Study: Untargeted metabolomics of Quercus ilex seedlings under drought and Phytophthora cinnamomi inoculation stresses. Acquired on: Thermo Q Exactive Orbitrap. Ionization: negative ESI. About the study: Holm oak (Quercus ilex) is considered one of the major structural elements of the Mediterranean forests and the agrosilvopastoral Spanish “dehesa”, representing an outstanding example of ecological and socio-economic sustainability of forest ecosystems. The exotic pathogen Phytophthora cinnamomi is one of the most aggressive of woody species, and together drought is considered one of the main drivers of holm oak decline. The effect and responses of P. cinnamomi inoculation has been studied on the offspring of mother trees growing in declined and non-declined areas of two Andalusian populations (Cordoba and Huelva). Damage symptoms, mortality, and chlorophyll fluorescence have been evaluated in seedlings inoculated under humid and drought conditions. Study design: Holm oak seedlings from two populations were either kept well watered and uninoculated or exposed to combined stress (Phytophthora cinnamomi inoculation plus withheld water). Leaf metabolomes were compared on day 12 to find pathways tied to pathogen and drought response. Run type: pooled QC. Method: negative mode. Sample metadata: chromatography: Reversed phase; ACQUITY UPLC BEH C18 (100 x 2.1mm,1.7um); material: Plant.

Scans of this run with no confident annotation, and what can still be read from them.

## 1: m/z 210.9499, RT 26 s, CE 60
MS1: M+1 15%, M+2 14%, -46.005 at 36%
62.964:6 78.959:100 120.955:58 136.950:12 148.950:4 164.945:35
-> Likely inorganic or metal-containing ion.

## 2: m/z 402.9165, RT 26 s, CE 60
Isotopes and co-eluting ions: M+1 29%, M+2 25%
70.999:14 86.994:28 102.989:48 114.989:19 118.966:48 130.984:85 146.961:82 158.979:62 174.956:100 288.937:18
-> Likely inorganic or metal-containing ion.

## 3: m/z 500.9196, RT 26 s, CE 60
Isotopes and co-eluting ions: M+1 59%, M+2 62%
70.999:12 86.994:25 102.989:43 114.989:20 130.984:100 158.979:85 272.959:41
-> Likely inorganic or metal-containing ion.

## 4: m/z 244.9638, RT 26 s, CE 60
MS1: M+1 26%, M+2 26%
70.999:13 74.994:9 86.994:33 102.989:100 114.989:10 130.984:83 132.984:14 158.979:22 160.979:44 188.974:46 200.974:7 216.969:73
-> Likely inorganic or metal-containing ion.

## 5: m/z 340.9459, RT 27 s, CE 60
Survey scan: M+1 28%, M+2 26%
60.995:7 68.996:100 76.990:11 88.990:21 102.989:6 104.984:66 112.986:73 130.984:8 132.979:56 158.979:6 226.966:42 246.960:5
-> Likely inorganic or metal-containing ion.

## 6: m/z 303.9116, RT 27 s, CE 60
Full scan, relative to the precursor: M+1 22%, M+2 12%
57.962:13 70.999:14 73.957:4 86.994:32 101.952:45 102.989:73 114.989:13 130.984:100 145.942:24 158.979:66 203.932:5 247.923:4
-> Likely inorganic or metal-containing ion.

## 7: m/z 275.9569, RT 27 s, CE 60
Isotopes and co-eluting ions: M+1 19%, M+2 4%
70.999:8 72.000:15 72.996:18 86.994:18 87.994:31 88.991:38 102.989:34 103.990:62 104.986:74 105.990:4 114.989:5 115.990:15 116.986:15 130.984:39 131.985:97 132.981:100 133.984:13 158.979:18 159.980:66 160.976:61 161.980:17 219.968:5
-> Likely inorganic or metal-containing ion.

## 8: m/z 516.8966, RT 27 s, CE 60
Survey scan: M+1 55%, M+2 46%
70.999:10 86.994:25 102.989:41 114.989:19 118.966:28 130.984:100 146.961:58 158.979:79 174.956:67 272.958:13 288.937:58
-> Likely inorganic or metal-containing ion.

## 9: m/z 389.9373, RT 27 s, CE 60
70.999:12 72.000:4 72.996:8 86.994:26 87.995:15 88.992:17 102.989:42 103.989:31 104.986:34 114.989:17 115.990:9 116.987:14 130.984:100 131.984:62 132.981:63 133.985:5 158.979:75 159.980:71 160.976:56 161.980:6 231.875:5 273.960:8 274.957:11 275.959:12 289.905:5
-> Likely inorganic or metal-containing ion.

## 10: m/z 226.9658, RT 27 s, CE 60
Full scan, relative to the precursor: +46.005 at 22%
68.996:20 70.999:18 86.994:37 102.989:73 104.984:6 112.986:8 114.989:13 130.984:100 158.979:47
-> Likely inorganic or metal-containing ion. This scan alone may not settle the call.

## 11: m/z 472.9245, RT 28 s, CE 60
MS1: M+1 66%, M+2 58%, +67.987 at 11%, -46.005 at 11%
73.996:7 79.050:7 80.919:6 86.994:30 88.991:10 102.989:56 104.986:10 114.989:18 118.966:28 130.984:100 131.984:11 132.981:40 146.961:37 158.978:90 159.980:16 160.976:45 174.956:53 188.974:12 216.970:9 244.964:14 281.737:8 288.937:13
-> Likely inorganic or metal-containing ion.

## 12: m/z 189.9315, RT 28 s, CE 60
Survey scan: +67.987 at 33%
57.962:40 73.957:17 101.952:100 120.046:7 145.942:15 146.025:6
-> Likely inorganic or metal-containing ion.

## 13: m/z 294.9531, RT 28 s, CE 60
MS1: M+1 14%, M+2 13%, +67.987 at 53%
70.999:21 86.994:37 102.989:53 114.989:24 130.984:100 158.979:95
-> Likely inorganic or metal-containing ion.

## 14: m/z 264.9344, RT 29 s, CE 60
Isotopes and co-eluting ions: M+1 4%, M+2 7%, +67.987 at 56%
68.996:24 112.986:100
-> Likely inorganic or metal-containing ion.

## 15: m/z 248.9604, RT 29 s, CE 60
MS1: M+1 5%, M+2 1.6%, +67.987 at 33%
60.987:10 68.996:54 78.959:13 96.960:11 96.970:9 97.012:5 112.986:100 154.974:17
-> Likely inorganic or metal-containing ion.

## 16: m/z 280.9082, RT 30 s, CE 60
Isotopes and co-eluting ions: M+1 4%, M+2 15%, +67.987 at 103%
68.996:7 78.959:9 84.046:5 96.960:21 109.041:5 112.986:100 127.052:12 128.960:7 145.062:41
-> Likely inorganic or metal-containing ion.

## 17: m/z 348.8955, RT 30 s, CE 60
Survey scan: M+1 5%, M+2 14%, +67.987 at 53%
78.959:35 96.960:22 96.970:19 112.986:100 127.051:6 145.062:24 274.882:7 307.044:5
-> Likely inorganic or metal-containing ion.

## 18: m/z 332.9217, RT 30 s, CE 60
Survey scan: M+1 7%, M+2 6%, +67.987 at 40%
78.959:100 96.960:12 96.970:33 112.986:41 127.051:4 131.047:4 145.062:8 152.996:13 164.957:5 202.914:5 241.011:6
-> Likely inorganic or metal-containing ion.

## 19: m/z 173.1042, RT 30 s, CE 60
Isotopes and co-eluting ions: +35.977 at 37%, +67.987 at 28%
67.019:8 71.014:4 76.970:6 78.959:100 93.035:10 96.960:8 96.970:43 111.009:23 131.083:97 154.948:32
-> The ion is C6H13N4O2-. Some main peaks are unassigned, so the spectrum may be mixed.
